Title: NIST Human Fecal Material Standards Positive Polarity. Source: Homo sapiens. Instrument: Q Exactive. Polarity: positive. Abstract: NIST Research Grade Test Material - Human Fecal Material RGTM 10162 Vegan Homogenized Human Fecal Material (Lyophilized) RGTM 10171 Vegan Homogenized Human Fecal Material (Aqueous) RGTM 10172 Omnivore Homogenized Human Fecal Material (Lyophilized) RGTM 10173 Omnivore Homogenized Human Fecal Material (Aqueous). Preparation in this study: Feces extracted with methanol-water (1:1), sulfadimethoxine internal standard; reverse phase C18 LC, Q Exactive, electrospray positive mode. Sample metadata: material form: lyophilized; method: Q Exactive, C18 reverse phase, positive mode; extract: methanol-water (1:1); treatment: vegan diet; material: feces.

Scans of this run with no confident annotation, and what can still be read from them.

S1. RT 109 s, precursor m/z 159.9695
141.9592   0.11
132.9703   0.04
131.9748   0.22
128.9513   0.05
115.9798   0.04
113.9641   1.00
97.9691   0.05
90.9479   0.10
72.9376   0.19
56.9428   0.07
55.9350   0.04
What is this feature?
Reads as inorganic or metal-containing ion.

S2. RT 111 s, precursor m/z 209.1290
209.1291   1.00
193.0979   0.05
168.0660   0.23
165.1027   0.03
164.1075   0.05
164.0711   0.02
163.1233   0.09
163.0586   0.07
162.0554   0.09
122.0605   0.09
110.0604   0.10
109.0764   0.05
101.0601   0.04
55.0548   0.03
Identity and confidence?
Ion formula probably C11H17N2O2+.
Annotated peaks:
- 55.0548 = C4H7+
- 101.0601 = C5H9O2+
- 109.0764 = C6H9N2+
- 110.0604 = C6H8NO+ (C5H9NO lost)
- 122.0605 = C7H8NO+ (C4H9NO lost)
- 163.1233 = C10H15N2+ (CH2O2 lost)
- 164.0711 = C9H10NO2+ (C2H7N lost)
- 164.1075 = C10H14NO+ (CH3NO lost)
- 165.1027 = C9H13N2O+ (C2H4O lost)
- 193.0979 = C10H13N2O2+ (CH4 lost)
- 209.1291 = C11H17N2O2+ (precursor)

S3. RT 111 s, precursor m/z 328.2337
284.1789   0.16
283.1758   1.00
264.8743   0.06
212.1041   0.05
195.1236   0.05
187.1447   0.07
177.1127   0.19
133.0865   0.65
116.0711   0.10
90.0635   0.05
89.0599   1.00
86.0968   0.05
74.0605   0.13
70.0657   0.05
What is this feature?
Tentatively CCOCCOCCOCCOCCOCCOCCO (C14H30O7, [M+NH4]+).
Annotated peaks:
- 89.0599 = C4H9O2+
- 133.0865 = C6H13O3+
- 177.1127 = C8H17O4+
- 195.1236 = C8H19O5+
- 283.1758 = C12H27O7+ (C2H7N lost)
Structure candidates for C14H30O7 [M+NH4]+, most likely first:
- CCOCCOCCOCCOCCOCCOCCO, p=0.59
- something else, p=0.41

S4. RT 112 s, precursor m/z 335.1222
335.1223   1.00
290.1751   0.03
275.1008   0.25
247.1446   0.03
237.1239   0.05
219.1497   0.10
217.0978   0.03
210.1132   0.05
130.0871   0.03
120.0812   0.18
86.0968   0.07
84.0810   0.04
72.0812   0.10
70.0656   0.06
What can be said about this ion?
Ion formula probably C14H20N2NaO6+. This ion alone may not settle the call.
Annotated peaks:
- 70.0656 = C4H8N+
- 72.0812 = C4H10N+
- 84.0810 = C5H10N+
- 86.0968 = C5H12N+
- 120.0812 = C8H10N+
- 130.0871 = C6H12NO2+
- 210.1132 = C11H16NO3+
- 217.0978 = C12H13N2O2+
- 237.1239 = C12H17N2O3+ (C2H3NaO3 lost)
- 275.1008 = C12H16N2NaO4+ (C2H4O2 lost)
- 335.1223 = C14H20N2NaO6+ (precursor)

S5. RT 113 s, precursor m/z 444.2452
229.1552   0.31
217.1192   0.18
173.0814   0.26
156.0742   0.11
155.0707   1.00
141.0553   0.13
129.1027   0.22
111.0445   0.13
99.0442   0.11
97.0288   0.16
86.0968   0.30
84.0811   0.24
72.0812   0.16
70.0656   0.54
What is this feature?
Ion formula probably C18H38NO11+.
Annotated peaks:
- 97.0288 = C5H5O2+
- 99.0442 = C5H7O2+
- 111.0445 = C6H7O2+
- 141.0553 = C7H9O3+
- 155.0707 = C8H11O3+
- 173.0814 = C8H13O4+

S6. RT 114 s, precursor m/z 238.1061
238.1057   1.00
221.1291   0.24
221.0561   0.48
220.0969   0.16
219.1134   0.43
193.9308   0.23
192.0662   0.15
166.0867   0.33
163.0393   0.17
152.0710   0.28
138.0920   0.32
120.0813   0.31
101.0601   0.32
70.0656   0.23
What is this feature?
Neutral losses: H2O to 220.0969. Low-mass fragments fit 166.0867 C9H12NO2+, 152.0710 C8H10NO2+, 138.0920 C8H12NO+, 120.0813 C8H10N+, 101.0601 C5H9O2+, 70.0656 C4H8N+. Commonly read as 120.0813 (phenylalanine immonium), 70.0656 (proline immonium), though other structures fit. No formula scored well. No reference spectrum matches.

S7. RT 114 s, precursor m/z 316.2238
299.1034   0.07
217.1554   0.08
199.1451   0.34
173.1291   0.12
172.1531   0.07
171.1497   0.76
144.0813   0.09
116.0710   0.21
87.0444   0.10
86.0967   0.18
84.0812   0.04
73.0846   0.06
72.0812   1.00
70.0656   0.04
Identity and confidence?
Likely CC(C)C(N)C(=O)NC(C(=O)NC(C(=O)O)C(C)C)C(C)C or a close isomer (C15H29N3O4, [M+H]+). Class: Polypeptides.
Annotated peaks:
- 70.0656 = C4H8N+
- 72.0812 = C4H10N+
- 84.0812 = C5H10N+
- 86.0967 = C5H12N+
- 87.0444 = C4H7O2+
- 116.0710 = C5H10NO2+
- 144.0813 = C10H10N+
- 171.1497 = C9H19N2O+
- 173.1291 = C8H17N2O2+
- 199.1451 = C10H19N2O2+
- 217.1554 = C10H21N2O3+ (C5H9NO lost)
Structure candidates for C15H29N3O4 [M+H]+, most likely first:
- CC(C)C(N)C(=O)NC(C(=O)NC(C(=O)O)C(C)C)C(C)C, p=0.70
- something else, p=0.30

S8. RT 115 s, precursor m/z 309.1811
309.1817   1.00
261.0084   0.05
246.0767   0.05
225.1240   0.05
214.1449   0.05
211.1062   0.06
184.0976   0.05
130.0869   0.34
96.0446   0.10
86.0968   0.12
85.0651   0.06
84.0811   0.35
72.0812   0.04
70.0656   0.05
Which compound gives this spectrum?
Ion formula probably C16H25N2O4+.
Annotated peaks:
- 70.0656 = C4H8N+
- 72.0812 = C4H10N+
- 84.0811 = C5H10N+
- 85.0651 = C5H9O+
- 86.0968 = C5H12N+
- 96.0446 = C5H6NO+
- 130.0869 = C6H12NO2+
- 184.0976 = C9H14NO3+
- 214.1449 = C11H20NO3+ (C5H5NO lost)
- 225.1240 = C11H17N2O3+ (C5H8O lost)
- 309.1817 = C16H25N2O4+ (precursor)

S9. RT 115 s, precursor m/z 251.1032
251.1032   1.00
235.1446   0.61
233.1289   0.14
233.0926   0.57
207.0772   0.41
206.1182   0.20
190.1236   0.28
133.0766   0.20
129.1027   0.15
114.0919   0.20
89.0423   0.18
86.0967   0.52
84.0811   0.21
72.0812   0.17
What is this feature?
Ion formula C12H15N2O4+; adduct and structure open. A better scan would help confirm this.
Annotated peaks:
- 72.0812 = C4H10N+
- 84.0811 = C5H10N+
- 114.0919 = C6H12NO+
- 133.0766 = C8H9N2+
- 207.0772 = C10H11N2O3+ (C2H4O lost)
- 233.0926 = C12H13N2O3+ (H2O lost)
- 251.1032 = C12H15N2O4+ (precursor)

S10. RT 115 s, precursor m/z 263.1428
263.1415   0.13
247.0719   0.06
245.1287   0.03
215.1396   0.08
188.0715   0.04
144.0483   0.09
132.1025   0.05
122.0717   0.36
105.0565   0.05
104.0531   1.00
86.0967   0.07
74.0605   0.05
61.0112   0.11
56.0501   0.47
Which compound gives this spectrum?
Ion C11H23N2O3S+, likely [M+H]+ of C11H22N2O3S; structure open. Class: Carboxylic acids and derivatives.
Annotated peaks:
- 56.0501 = C3H6N+
- 61.0112 = C2H5S+
- 74.0605 = C3H8NO+
- 86.0967 = C5H12N+
- 104.0531 = C4H10NS+
- 132.1025 = C6H14NO2+
- 144.0483 = C6H10NOS+
- 215.1396 = C10H19N2O3+ (CH4S lost)
- 263.1415 = C11H23N2O3S+ (precursor)
Structure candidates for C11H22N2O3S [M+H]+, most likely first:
- methionylisoleucine, CCC(C)C(NC(=O)C(N)CCSC)C(=O)O, p=0.30
- Met-Leu, CSCCC(N)C(=O)NC(CC(C)C)C(=O)O, p=0.17
- something else, p=0.53

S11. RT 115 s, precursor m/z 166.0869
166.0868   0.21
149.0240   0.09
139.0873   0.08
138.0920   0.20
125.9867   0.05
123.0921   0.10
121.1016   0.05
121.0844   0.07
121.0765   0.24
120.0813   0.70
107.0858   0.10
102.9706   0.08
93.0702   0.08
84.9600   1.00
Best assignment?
Ion formula C9H12NO2+; adduct and structure open. Much of the strong signal is not assigned to this ion.

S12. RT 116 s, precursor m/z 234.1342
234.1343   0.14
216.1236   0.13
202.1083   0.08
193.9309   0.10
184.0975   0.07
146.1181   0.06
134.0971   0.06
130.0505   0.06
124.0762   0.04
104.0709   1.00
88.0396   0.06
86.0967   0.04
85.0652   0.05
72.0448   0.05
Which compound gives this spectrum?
Tentatively Methyl pantothenate, COC(=O)CCNC(=O)C(O)C(C)(C)CO (C10H19NO5, [M+H]+). Class: Carboxylic acids and derivatives.
Annotated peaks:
- 72.0448 = C3H6NO+
- 85.0652 = C5H9O+
- 88.0396 = C3H6NO2+
- 104.0709 = C4H10NO2+
- 130.0505 = C5H8NO3+
- 134.0971 = C9H12N+
- 146.1181 = C7H16NO2+ (C3H4O3 lost)
- 184.0975 = C9H14NO3+ (CH6O2 lost)
- 202.1083 = C9H16NO4+ (CH4O lost)
- 216.1236 = C10H18NO4+ (H2O lost)
- 234.1343 = C10H20NO5+ (precursor)
Structure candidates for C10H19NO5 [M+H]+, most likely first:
- Methyl pantothenate, COC(=O)CCNC(=O)C(O)C(C)(C)CO, p=0.63
- something else, p=0.37

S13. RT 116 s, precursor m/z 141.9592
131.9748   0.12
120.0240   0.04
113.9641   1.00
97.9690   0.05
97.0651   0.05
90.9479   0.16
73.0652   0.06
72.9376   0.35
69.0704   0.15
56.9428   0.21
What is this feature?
Reads as inorganic or metal-containing ion.

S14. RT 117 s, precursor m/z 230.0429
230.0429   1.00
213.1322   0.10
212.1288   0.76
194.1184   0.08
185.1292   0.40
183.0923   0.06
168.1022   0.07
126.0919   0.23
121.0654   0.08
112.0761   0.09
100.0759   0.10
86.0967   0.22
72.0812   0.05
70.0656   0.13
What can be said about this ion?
Ion formula probably C10H9NNaO4+. This ion alone may not settle the call. Much of the strong signal is not assigned to this ion.

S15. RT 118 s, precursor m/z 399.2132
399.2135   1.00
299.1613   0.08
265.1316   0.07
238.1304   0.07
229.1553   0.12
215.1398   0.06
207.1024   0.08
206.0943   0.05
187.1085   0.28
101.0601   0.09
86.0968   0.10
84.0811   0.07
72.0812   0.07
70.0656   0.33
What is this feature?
Ranked ion formulas (unconfirmed): C19H31N2O7+ (92% of fragment height). Assuming C19H31N2O7+: peaks explained: 299.1613 C14H23N2O5+, 229.1553 C11H21N2O3+, 215.1398 C10H19N2O3+, 207.1024 C12H15O3+, 187.1085 C8H15N2O3+, 101.0601 C5H9O2+, 86.0968 C5H12N+, 84.0811 C5H10N+, 72.0812 C4H10N+, 70.0656 C4H8N+. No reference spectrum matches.

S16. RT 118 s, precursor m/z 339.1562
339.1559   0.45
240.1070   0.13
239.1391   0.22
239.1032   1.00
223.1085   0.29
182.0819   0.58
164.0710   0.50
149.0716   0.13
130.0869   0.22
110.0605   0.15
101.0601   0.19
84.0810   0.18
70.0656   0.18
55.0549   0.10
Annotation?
Low-mass fragments fit 130.0869 C6H12NO2+, 110.0605 C6H8NO+, 101.0601 C5H9O2+, 84.0810 C5H10N+, 70.0656 C4H8N+, 55.0549 C4H7+. Commonly read as 84.0810 (lysine or pipecolate immonium), 70.0656 (proline immonium), though other structures fit. Ranked ion formulas (unconfirmed): C16H23N2O6+ (84% of fragment height). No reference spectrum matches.

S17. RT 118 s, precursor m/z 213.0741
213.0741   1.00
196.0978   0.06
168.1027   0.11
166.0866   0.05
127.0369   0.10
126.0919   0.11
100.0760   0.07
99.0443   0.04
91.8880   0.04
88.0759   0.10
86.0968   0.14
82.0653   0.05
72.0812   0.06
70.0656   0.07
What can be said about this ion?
Low-mass fragments fit 99.0443 C5H7O2+, 82.0653 C5H8N+, 70.0656 C4H8N+. Commonly read as 70.0656 (proline immonium), though other structures fit. No formula scored well. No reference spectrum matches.

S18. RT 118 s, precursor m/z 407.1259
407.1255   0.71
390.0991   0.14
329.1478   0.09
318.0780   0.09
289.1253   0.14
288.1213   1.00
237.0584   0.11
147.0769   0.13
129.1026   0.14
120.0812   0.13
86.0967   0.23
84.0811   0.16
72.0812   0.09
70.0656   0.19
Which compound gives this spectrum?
Ion formula probably C17H24N2NaO6S+. This ion alone may not settle the call.
Annotated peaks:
- 70.0656 = C4H8N+
- 72.0812 = C4H10N+
- 84.0811 = C5H10N+
- 86.0967 = C5H12N+
- 120.0812 = C8H10N+
- 129.1026 = C6H13N2O+
- 147.0769 = C5H11N2O3+
- 237.0584 = C12H13O3S+
- 288.1213 = C14H19NNaO4+
- 318.0780 = C14H17NNaO4S+ (C3H7NO2 lost)
- 329.1478 = C16H22N2NaO4+ (CH2O2S lost)
- 390.0991 = C17H21NNaO6S+ (NH3 lost)
- 407.1255 = C17H24N2NaO6S+ (precursor)

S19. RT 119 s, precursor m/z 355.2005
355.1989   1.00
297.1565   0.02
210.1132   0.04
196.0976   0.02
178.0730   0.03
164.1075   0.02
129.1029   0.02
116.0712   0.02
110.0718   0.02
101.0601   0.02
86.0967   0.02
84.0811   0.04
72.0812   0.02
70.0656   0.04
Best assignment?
Ion formula probably C16H27N4O5+.
Annotated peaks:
- 70.0656 = C4H8N+
- 72.0812 = C4H10N+
- 84.0811 = C5H10N+
- 86.0967 = C5H12N+
- 101.0601 = C5H9O2+
- 110.0718 = C5H8N3+
- 116.0712 = C5H10NO2+
- 129.1029 = C6H13N2O+
- 164.1075 = C10H14NO+
- 196.0976 = C10H14NO3+
- 210.1132 = C11H16NO3+
- 297.1565 = C13H21N4O4+ (C3H6O lost)
- 355.1989 = C16H27N4O5+ (precursor)

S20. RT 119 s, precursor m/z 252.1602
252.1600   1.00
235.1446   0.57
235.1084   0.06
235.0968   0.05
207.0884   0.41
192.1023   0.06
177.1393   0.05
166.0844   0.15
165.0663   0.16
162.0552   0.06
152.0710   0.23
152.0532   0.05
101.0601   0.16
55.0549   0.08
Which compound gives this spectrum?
Low-mass fragments fit 152.0710 C8H10NO2+, 101.0601 C5H9O2+, 55.0549 C4H7+. No formula scored well. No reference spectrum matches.

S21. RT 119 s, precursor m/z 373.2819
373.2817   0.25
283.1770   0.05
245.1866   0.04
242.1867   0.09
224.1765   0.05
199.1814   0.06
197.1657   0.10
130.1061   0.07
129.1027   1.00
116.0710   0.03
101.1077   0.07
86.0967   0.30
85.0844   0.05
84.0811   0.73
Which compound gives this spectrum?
Tentatively Leu-Lys-Leu, CC(C)CC(N)C(=O)NC(CCCCN)C(=O)NC(CC(C)C)C(=O)O or a related isomer (C18H36N4O4, [M+H]+).
Annotated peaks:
- 84.0811 = C5H10N+
- 86.0967 = C5H12N+
- 101.1077 = C5H13N2+
- 129.1027 = C6H13N2O+
- 197.1657 = C11H21N2O+
- 199.1814 = C11H23N2O+
- 224.1765 = C12H22N3O+
- 242.1867 = C12H24N3O2+
- 373.2817 = C18H37N4O4+ (precursor)

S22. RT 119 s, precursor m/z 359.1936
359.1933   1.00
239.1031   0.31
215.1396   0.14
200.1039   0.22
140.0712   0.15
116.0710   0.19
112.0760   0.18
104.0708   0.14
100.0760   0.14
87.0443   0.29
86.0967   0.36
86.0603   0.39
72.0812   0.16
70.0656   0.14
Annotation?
Ion C15H27N4O6+, likely [M+H]+ of C15H26N4O6; structure open. A better scan would help confirm this.
Annotated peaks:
- 70.0656 = C4H8N+
- 72.0812 = C4H10N+
- 86.0603 = C4H8NO+
- 86.0967 = C5H12N+
- 87.0443 = C4H7O2+
- 100.0760 = C5H10NO+
- 104.0708 = C4H10NO2+
- 112.0760 = C6H10NO+
- 116.0710 = C5H10NO2+
- 140.0712 = C7H10NO2+
- 200.1039 = C8H14N3O3+
- 215.1396 = C10H19N2O3+
- 239.1031 = C11H15N2O4+
- 359.1933 = C15H27N4O6+ (precursor)

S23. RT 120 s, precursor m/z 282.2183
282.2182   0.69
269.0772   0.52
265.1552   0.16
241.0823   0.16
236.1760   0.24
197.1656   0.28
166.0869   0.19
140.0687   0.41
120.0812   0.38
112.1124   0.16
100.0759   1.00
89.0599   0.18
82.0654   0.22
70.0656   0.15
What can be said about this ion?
Ion formula C15H28N3O2+; adduct and structure open. A better scan would help confirm this.
Annotated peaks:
- 70.0656 = C4H8N+
- 82.0654 = C5H8N+
- 100.0759 = C5H10NO+
- 112.1124 = C7H14N+
- 120.0812 = C8H10N+
- 166.0869 = C9H12NO2+
- 197.1656 = C11H21N2O+ (C4H7NO lost)
- 236.1760 = C13H22N3O+ (C2H6O lost)
- 282.2182 = C15H28N3O2+ (precursor)

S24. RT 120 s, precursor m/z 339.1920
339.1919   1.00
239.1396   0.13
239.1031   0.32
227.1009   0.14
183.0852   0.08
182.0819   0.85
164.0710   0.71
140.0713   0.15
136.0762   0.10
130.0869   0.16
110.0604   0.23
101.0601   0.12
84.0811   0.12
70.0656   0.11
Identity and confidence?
Ion formula probably C17H27N2O5+. A better scan would help confirm this.
Annotated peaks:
- 70.0656 = C4H8N+
- 84.0811 = C5H10N+
- 101.0601 = C5H9O2+
- 110.0604 = C6H8NO+
- 130.0869 = C6H12NO2+
- 136.0762 = C8H10NO+
- 140.0713 = C7H10NO2+
- 164.0710 = C9H10NO2+
- 182.0819 = C9H12NO3+
- 239.1031 = C11H15N2O4+
- 239.1396 = C12H19N2O3+
- 339.1919 = C17H27N2O5+ (precursor)

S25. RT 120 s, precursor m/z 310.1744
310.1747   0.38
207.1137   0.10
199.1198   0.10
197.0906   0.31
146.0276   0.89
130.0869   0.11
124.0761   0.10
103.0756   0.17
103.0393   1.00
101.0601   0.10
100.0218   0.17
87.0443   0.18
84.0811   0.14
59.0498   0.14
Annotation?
Ion C13H25N3NaO4+, likely [M+Na]+ of C13H25N3O4; structure open. A better scan would help confirm this.
Annotated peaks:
- 59.0498 = C3H7O+
- 84.0811 = C5H10N+
- 87.0443 = C4H7O2+
- 101.0601 = C5H9O2+
- 103.0393 = C4H7O3+
- 103.0756 = C5H11O2+
- 124.0761 = C7H10NO+
- 130.0869 = C6H12NO2+
- 197.0906 = C7H14N2NaO3+
- 207.1137 = C11H15N2O2+
- 310.1747 = C13H25N3NaO4+ (precursor)

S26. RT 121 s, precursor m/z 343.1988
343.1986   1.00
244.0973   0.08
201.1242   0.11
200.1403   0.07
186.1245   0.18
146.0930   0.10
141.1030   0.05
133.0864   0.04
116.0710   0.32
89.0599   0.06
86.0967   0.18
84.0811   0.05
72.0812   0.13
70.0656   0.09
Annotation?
Ion formula probably C15H27N4O5+. A better scan would help confirm this.
Annotated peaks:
- 70.0656 = C4H8N+
- 72.0812 = C4H10N+
- 84.0811 = C5H10N+
- 86.0967 = C5H12N+
- 89.0599 = C4H9O2+
- 116.0710 = C5H10NO2+
- 133.0864 = C6H13O3+
- 141.1030 = C7H13N2O+
- 146.0930 = C5H12N3O2+
- 186.1245 = C8H16N3O2+
- 200.1403 = C9H18N3O2+
- 201.1242 = C9H17N2O3+
- 343.1986 = C15H27N4O5+ (precursor)
Structure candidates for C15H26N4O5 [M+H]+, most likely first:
- Asn-Ile-Pro, CCC(C)C(NC(=O)C(N)CC(N)=O)C(=O)N1CCCC1C(=O)O, p=0.17
- Asn-Leu-Pro, CC(C)CC(NC(=O)C(N)CC(N)=O)C(=O)N1CCCC1C(=O)O, p=0.05
- something else, p=0.78

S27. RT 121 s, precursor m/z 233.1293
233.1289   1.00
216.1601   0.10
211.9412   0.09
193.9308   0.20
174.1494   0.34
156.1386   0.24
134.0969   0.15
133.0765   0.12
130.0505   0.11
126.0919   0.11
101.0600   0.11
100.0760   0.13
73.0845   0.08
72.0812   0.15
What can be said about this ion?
Ion formula probably C13H17N2O2+. The call may need more than this one scan.

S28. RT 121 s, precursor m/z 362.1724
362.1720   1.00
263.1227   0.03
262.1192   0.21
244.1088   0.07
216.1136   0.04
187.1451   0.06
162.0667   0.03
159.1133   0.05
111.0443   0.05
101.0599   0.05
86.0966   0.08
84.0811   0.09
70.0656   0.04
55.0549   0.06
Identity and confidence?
Neutral losses: C6H10O4 to 216.1136. Low-mass fragments fit 159.1133 C7H15N2O2+, 111.0443 C6H7O2+, 101.0599 C5H9O2+, 86.0966 C5H12N+, 84.0811 C5H10N+, 70.0656 C4H8N+, 55.0549 C4H7+. Commonly read as 86.0966 (leucine or isoleucine immonium), 84.0811 (lysine or pipecolate immonium), 70.0656 (proline immonium), though other structures fit. Ranked ion formulas (unconfirmed): C18H24N3O5+ (96% of fragment height). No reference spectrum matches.

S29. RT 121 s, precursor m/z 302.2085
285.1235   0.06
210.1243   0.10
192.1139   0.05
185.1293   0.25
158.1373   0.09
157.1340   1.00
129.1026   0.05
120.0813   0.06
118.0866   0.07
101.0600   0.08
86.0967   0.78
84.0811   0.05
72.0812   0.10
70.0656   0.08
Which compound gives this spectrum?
Tentatively Ala-Ile-Val, CCC(C)C(NC(=O)C(C)N)C(=O)NC(C(=O)O)C(C)C or a related isomer (C14H27N3O4, [M+H]+).
Annotated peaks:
- 70.0656 = C4H8N+
- 72.0812 = C4H10N+
- 84.0811 = C5H10N+
- 86.0967 = C5H12N+
- 101.0600 = C5H9O2+
- 118.0866 = C5H12NO2+
- 120.0813 = C8H10N+
- 129.1026 = C6H13N2O+
- 157.1340 = C8H17N2O+
- 185.1293 = C9H17N2O2+
Structure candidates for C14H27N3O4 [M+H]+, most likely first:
- Ala-Ile-Val, CCC(C)C(NC(=O)C(C)N)C(=O)NC(C(=O)O)C(C)C, p=0.55
- Ala-Leu-Val, CC(C)CC(NC(=O)C(C)N)C(=O)NC(C(=O)O)C(C)C, p=0.06
- something else, p=0.39
